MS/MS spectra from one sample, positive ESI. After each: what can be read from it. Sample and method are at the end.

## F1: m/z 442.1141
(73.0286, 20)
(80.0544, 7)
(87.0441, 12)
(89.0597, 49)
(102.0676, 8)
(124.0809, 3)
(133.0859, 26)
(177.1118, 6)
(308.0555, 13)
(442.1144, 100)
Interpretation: Small ions: 89.0597 C4H9O2+, 87.0441 C4H7O2+, 73.0286 C3H5O2+. Possible markers: 89.0597 (polyethylene glycol unit). Tentative formulas, best first: C22H20NO9+ (88% of fragment height). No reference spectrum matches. Observed at 3.7 min.

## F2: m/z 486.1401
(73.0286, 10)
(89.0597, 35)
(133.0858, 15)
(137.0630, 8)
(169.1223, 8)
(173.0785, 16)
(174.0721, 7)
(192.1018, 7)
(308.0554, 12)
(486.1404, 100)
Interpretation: Small ions: 169.1223 C10H17O2+, 89.0597 C4H9O2+, 73.0286 C3H5O2+. Possible markers: 89.0597 (polyethylene glycol unit). No formula scored well. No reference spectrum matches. Observed at 3.9 min.

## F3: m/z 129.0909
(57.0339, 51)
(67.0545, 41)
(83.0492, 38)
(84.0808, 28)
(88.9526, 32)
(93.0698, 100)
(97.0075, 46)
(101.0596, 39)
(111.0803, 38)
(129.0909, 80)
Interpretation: Precursor loses H2O to 111.0803, C2H4 to 101.0596, 2 H2O to 93.0698, C2H6O to 83.0492. Small ions: 111.0803 C7H11O+, 101.0596 C5H9O2+, 84.0808 C5H10N+, 83.0492 C5H7O+, 67.0545 C5H7+, 57.0339 C3H5O+. Possible markers: 84.0808 (lysine or pipecolate immonium). No formula scored well. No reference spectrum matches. Observed at 3.5 min.

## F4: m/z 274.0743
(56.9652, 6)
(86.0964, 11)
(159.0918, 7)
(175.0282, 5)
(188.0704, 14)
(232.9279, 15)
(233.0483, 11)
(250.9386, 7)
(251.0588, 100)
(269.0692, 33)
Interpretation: Reads as metal adduct ion. Confidence 0.51. Observed at 3.6 min.

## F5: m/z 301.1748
(70.0654, 12) "C4H8N+"
(86.0965, 9) "C5H12N+"
(89.0598, 26) "C4H9O2+"
(133.0859, 13)
(142.0863, 100) "C7H12NO2+"
(148.0755, 18) "C9H10NO+"
(170.0812, 9) "C8H12NO3+"
(270.2056, 11)
(273.0403, 8)
(283.1751, 9)
Interpretation: Ion formula probably C14H25N2O5+. Class: Carboxylic acids and derivatives. Confidence 0.55. Observed at 3.6 min.

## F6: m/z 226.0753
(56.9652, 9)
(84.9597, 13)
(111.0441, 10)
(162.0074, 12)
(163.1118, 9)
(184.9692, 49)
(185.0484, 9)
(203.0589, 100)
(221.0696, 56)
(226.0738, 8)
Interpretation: Small ions: 163.1118 C11H15O+. No formula scored well. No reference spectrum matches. Observed at 3.5 min.

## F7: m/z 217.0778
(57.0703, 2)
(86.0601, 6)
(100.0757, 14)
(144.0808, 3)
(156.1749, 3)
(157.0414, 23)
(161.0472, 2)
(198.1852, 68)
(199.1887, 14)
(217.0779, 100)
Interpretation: Small ions: 86.0601 C4H8NO+. No formula scored well. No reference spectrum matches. Observed at 3.6 min.

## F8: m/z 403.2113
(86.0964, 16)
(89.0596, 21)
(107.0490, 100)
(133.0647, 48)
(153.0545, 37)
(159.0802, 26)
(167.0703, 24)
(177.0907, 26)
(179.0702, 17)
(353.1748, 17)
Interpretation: Small ions: 153.0545 C8H9O3+, 107.0490 C7H7O+, 89.0596 C4H9O2+, 86.0964 C5H12N+. Possible markers: 89.0596 (polyethylene glycol unit), 86.0964 (leucine or isoleucine immonium). No formula scored well. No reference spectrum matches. Observed at 3.7 min.

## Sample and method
Organism or sample type: Homo sapiens
Acquired on: Q Exactive
Study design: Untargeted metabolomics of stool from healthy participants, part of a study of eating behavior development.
Extract: ethanol-water (9:1)
Material: stool
Clinical group: healthy
Method: C18 RP-UHPLC, Q Exactive, positive mode
Data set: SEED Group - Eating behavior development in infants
